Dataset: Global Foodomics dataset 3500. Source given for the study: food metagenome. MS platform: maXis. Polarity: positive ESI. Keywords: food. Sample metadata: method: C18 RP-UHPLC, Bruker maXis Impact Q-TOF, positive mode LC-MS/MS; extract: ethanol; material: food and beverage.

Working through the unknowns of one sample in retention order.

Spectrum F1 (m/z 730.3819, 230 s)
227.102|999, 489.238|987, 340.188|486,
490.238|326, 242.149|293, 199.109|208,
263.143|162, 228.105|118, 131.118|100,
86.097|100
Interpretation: Low-mass fragments fit 131.118 C6H15N2O+, 86.097 C5H12N+.

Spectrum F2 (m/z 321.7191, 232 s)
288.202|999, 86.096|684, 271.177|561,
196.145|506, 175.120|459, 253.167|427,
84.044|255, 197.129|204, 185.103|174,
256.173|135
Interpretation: Low-mass fragments fit 86.096 C5H12N+, 84.044 C4H6NO+. Commonly read as 86.096 (leucine or isoleucine immonium), 84.044 (glutamate or glutamine fragment), though other structures fit.

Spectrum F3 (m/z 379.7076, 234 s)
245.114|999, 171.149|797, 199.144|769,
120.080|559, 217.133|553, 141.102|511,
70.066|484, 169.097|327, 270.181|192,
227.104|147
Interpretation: Low-mass fragments fit 171.149 C9H19N2O+, 141.102 C7H13N2O+, 120.080 C8H10N+. Commonly read as 120.080 (phenylalanine immonium), though other structures fit.

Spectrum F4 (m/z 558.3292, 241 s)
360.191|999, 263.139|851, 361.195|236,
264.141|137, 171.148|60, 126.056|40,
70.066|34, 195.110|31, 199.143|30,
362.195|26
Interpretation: [M+H]+ of C29H43N5O6; probably CC(C)C(N)C(=O)NC(C(=O)N1CCCC1C(=O)N1CCCC1C(=O)NC(Cc1ccccc1)C(=O)O)C(C)C or a near isomer. (p = 0.79).
Fragment ions: 360.191 C19H26N3O4+; 263.139 C14H19N2O3+; 171.148 C9H19N2O+
Ranked candidates for C29H43N5O6 [M+H]+: CC(C)C(N)C(=O)NC(C(=O)N1CCCC1C(=O)N1CCCC1C(=O)NC(Cc1ccccc1)C(=O)O)C(C)C (79%); none of these (21%)

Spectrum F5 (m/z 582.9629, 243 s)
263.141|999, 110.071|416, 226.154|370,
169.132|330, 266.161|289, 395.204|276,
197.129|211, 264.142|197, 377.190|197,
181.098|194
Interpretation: Low-mass fragments fit 110.071 C5H8N3+. Commonly read as 110.071 (histidine immonium), though other structures fit.

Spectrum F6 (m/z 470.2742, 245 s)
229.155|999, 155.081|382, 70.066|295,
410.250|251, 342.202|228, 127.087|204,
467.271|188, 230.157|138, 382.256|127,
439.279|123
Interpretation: Low-mass fragments fit 127.087 C6H11N2O+.

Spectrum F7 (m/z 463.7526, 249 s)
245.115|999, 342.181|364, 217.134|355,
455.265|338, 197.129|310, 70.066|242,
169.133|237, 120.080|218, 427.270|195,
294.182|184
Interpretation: Low-mass fragments fit 169.133 C9H17N2O+, 70.066 C4H8N+. Commonly read as 70.066 (proline immonium), though other structures fit.

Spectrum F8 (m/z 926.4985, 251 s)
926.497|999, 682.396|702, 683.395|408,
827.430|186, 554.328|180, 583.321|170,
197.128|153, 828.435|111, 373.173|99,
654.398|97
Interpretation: C45H68N9O12+; most likely C45H67N9O12 as [M+H]+. No structure assigned. (p = 0.77).
Fragment ions: 926.497 C45H68N9O12+ (precursor); 828.435 C40H60N8O11+•; 827.430 C40H59N8O11+ (loss of C5H9NO); 373.173 C16H21N8O3+; 197.128 C10H17N2O2+
